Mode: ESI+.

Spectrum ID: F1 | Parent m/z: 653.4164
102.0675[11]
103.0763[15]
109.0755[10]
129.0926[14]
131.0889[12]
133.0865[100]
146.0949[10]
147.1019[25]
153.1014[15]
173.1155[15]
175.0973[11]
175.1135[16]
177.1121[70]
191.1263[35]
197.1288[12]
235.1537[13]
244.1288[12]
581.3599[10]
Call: Small ions: 147.1019 C7H15O3+, 133.0865 C6H13O3+, 109.0755 C6H9N2+. Often a marker: 133.0865 (polyethylene glycol unit); isomers are possible. Retention 430 s.

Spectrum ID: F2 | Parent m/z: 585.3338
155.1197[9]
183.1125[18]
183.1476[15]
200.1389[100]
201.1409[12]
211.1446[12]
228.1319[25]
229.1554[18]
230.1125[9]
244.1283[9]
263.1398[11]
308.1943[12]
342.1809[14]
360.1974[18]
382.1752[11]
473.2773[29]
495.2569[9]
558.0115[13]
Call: Not annotated. Retention 333 s.

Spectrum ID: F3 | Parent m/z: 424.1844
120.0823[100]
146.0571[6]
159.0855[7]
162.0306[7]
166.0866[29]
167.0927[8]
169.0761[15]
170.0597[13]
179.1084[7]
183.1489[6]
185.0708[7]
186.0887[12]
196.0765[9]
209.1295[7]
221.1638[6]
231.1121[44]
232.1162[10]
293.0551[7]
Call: Best ion formula, uncertain: C23H26N3O5+. A better scan would help confirm this. Retention 392 s.

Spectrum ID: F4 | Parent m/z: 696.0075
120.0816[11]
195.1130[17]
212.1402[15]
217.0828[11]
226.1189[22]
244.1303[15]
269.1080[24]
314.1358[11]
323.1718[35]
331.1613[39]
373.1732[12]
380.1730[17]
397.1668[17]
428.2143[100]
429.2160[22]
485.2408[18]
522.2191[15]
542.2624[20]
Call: Small ions: 120.0816 C8H10N+. Retention 253 s.

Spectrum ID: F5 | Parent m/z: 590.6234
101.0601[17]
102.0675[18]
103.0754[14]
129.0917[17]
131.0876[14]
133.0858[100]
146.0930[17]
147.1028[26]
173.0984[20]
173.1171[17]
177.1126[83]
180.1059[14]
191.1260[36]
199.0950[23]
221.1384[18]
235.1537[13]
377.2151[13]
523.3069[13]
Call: Small ions: 129.0917 C7H13O2+, 103.0754 C5H11O2+, 101.0601 C5H9O2+. Retention 426 s.

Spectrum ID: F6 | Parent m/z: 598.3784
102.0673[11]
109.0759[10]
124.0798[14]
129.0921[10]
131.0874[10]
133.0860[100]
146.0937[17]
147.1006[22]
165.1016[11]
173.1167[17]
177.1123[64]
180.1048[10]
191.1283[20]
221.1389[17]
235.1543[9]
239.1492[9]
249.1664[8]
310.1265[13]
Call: Small ions: 133.0860 C6H13O3+, 109.0759 C6H9N2+. Often a marker: 133.0860 (polyethylene glycol unit); isomers are possible. Retention 417 s.

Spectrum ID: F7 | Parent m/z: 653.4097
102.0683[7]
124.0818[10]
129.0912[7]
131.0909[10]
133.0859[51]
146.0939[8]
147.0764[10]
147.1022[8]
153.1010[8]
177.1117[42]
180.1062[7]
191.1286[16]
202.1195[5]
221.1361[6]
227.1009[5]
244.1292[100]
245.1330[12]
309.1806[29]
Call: Small ions: 147.1022 C7H15O3+, 147.0764 C5H11N2O3+, 129.0912 C7H13O2+. Retention 412 s.

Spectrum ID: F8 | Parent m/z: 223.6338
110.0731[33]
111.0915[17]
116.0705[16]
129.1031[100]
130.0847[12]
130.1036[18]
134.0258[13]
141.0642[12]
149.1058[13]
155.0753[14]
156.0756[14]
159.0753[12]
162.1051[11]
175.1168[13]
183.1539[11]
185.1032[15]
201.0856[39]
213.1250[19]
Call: No annotation. Retention 60 s.

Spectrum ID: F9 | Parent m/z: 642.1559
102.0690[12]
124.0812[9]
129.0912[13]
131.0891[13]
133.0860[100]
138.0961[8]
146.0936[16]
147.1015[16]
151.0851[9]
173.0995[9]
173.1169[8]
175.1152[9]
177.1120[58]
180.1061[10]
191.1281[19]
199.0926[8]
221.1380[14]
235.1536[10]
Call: Small ions: 133.0860 C6H13O3+, 129.0912 C7H13O2+. Often a marker: 133.0860 (polyethylene glycol unit); isomers are possible. Retention 414 s.

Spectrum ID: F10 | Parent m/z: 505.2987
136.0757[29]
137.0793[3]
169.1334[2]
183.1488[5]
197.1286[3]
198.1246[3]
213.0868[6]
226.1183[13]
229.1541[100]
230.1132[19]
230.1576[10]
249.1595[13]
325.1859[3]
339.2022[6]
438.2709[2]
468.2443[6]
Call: C26H41N4O6+; most likely C26H40N4O6 as [M+H]+. No structure assigned. Retention 278 s.

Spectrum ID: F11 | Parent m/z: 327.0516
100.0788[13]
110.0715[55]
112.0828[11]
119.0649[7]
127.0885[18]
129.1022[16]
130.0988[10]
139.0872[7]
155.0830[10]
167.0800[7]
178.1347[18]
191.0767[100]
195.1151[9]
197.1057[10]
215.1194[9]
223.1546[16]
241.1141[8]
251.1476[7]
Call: Small ions: 139.0872 C7H11N2O+, 110.0715 C5H8N3+. Often a marker: 110.0715 (histidine immonium); isomers are possible. Retention 56 s.

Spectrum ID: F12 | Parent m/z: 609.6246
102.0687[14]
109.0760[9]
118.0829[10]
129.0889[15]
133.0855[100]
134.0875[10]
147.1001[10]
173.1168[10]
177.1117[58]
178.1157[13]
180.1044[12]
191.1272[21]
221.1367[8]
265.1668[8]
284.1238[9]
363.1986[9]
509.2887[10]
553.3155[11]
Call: Small ions: 109.0760 C6H9N2+. Retention 394 s.

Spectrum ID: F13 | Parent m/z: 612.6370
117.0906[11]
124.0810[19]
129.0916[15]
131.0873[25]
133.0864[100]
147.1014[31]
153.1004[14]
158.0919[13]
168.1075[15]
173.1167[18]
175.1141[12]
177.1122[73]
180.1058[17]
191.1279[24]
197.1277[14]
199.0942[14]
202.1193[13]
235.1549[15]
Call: Small ions: 158.0919 C6H12N3O2+, 133.0864 C6H13O3+, 129.0916 C7H13O2+. Often a marker: 133.0864 (polyethylene glycol unit); isomers are possible. Retention 424 s.

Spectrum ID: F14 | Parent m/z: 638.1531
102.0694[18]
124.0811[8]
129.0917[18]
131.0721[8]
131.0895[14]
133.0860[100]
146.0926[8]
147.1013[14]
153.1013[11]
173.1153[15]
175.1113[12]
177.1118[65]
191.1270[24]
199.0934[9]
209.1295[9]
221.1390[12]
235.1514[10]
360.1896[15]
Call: Small ions: 146.0926 C5H12N3O2+, 133.0860 C6H13O3+, 129.0917 C7H13O2+. Often a marker: 133.0860 (polyethylene glycol unit); isomers are possible. Retention 430 s.

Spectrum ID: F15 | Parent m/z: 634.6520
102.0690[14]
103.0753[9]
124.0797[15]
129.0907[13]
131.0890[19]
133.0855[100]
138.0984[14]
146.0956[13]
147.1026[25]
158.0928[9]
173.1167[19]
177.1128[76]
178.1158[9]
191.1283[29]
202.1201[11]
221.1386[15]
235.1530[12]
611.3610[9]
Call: Small ions: 158.0928 C6H12N3O2+, 103.0753 C5H11O2+. Retention 422 s.

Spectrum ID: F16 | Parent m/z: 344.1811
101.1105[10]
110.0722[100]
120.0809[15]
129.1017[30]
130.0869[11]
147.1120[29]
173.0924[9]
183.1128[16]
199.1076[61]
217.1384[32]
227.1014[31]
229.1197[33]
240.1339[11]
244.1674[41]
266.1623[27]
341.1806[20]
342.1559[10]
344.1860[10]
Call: C15H26N3O6+; most likely C15H25N3O6 as [M+H]+. No structure assigned. Likely class: Carboxylic acids and derivatives. Retention 170 s.

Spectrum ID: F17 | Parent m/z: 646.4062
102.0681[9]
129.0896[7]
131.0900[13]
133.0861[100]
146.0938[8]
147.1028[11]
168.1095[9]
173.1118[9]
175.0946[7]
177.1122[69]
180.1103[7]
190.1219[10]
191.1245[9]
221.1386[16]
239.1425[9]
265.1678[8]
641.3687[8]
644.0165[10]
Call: Small ions: 133.0861 C6H13O3+. Often a marker: 133.0861 (polyethylene glycol unit); isomers are possible. Retention 400 s.

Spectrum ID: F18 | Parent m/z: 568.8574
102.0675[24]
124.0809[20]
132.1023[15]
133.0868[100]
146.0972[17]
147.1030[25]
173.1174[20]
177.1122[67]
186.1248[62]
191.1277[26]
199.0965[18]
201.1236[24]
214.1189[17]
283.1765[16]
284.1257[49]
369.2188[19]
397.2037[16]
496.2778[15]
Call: Small ions: 173.1174 C9H17O3+, 146.0972 C10H12N+, 133.0868 C6H13O3+, 132.1023 C6H14NO2+. Often a marker: 133.0868 (polyethylene glycol unit); isomers are possible. Retention 403 s.

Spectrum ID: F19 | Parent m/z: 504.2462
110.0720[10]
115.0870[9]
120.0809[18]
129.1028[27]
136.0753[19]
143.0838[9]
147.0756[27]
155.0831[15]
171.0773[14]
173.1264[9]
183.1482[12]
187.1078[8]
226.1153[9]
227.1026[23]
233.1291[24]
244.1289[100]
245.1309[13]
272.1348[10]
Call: C24H34N5O7+; most likely C24H33N5O7 as [M+H]+. No structure assigned. Retention 239 s.
Possible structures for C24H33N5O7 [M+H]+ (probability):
- NC(=O)CCC(NC(=O)C1CCCN1C(=O)C(Cc1ccc(O)cc1)NC(=O)C1CCCN1)C(=O)O (in silico) (0.18)
- none of these (0.82)

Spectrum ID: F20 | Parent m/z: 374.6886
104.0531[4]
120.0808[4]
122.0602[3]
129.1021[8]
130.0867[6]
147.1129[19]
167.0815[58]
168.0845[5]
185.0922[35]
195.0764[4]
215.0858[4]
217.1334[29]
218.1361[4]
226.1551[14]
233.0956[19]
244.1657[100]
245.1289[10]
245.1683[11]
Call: Small ions: 147.1129 C6H15N2O2+, 130.0867 C6H12NO2+. Retention 246 s.

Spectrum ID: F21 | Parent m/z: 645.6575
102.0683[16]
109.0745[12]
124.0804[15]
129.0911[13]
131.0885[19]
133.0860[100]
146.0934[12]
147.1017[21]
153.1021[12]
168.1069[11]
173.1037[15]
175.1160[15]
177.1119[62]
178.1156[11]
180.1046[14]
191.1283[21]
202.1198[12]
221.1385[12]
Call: Small ions: 147.1017 C7H15O3+, 133.0860 C6H13O3+, 129.0911 C7H13O2+. Often a marker: 133.0860 (polyethylene glycol unit); isomers are possible. Retention 422 s.

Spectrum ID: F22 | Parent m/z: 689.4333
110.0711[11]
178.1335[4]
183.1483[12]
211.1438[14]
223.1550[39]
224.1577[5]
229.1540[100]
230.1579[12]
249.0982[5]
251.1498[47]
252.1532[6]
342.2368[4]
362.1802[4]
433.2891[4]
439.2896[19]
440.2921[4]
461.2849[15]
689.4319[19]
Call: Tentatively CC(C)CC(NC(=O)C1CCCN1C(=O)C(CC(C)C)NC(=O)C1CCCN1C(=O)C(CC(C)C)NC(=O)C(N)Cc1cnc[nH]1)C(=O)O or a related isomer (C34H56N8O7, [M+H]+). Retention 282 s.
Possible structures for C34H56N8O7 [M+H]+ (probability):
- CC(C)CC(NC(=O)C1CCCN1C(=O)C(CC(C)C)NC(=O)C1CCCN1C(=O)C(CC(C)C)NC(=O)C(N)Cc1cnc[nH]1)C(=O)O (0.31)
- CC(C)CC(N)C(=O)NC(Cc1cnc[nH]1)C(=O)NC(CC(C)C)C(=O)N1CCCC1C(=O)NC(CC(C)C)C(=O)N1CCCC1C(=O)O (0.04)
- none of these (0.65)

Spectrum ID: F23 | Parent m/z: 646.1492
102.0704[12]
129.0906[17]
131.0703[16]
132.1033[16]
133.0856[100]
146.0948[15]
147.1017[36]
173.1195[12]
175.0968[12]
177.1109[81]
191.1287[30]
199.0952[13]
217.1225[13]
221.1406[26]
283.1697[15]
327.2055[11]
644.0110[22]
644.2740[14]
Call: Small ions: 147.1017 C7H15O3+, 131.0703 C6H11O3+. Retention 401 s.

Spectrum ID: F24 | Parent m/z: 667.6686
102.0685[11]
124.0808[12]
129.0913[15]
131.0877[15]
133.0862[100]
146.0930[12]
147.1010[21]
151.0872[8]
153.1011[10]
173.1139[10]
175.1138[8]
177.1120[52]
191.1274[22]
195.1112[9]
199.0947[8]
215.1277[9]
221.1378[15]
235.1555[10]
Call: Small ions: 151.0872 C8H11N2O+, 133.0862 C6H13O3+, 129.0913 C7H13O2+. Often a marker: 133.0862 (polyethylene glycol unit); isomers are possible. Retention 421 s.

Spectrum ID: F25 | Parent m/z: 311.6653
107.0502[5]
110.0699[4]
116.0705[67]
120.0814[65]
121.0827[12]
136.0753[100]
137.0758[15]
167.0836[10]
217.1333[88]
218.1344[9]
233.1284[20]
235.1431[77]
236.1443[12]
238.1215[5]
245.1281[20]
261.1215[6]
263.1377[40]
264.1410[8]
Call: Not annotated. Retention 289 s.

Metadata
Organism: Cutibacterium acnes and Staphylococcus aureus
MS platform: maXis
Preparation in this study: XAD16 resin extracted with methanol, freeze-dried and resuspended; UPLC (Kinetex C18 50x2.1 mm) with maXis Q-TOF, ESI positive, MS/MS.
Medium: BHI with XAD16
Method: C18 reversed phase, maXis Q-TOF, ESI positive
Material: culture XAD16 extract
Treatment: coculture
Setting: anaerobic
Extract: methanol-water (4:1)
Strain: KPA171202 and JE2
Title: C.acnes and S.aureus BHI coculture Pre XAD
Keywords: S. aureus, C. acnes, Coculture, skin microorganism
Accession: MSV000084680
